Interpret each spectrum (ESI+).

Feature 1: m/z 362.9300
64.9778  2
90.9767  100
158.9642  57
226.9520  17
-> Reads as salt cluster ion (C2H9O10SNa6+). (p = 0.97). RT = 6.4 min

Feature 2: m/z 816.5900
57.0340  22 "C3H5O+"
59.0496  100 "C3H7O+"
60.0531  2
81.0697  3
87.0442  23 "C4H7O2+"
89.0598  6
97.0646  1
99.0806  7 "C6H11O+"
101.0960  2
108.0857  2
115.0754  11 "C6H11O2+"
117.0911  26 "C6H13O2+"
118.0944  2
133.0860  4
157.1230  4
158.0094  1
175.1332  12 "C9H19O3+"
184.0731  1
233.1749  4 "C12H25O4+"
264.2683  5 "C18H34N+"
265.2730  2
266.2766  2
326.7741  1
419.0031  1
447.3473  5
448.3510  1
491.9696  1
737.8696  1
-> Probably PC O-38:5, C46H84NO7P, as [M+Na]+. This ion alone may not settle the call. (p = 0.75). RT = 6.4 min

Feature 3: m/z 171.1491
55.0549  6 "C4H7+ loss of C5H12N2O"
58.0658  1
62.9822  3
69.0703  1
72.0447  51 "C3H6NO+ loss of C6H13N"
83.0857  14 "C6H11+ loss of C3H8N2O"
84.0446  1
85.0760  1
89.0710  83 "C3H9N2O+ loss of C6H10"
95.0130  1
97.0650  1
97.1011  1
100.0758  10 "C5H10NO+ loss of C4H9N"
100.1120  1
111.0918  1
112.0756  1
113.1074  3
124.0875  1
128.1433  3
154.1341  1
171.1493  100 "C9H19N2O+ (precursor)"
-> Tentatively 3-Cyclohexyl-1,1-dimethylurea, CN(C)C(=O)NC1CCCCC1 or a related isomer (C9H18N2O, [M+H]+). (p = 0.57). RT = 6.4 min.
Candidates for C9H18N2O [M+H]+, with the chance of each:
- 3-Cyclohexyl-1,1-dimethylurea, CN(C)C(=O)NC1CCCCC1 (0.45)
- none of these (0.55)

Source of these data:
Organism: Homo sapiens
Mass spectrometer: Q Exactive
Method: C18 positive ESI, Q Exactive
Extract: methanol
Material: urine
Clinical group: healthy
Study: Amerindians UrbanizationGradient
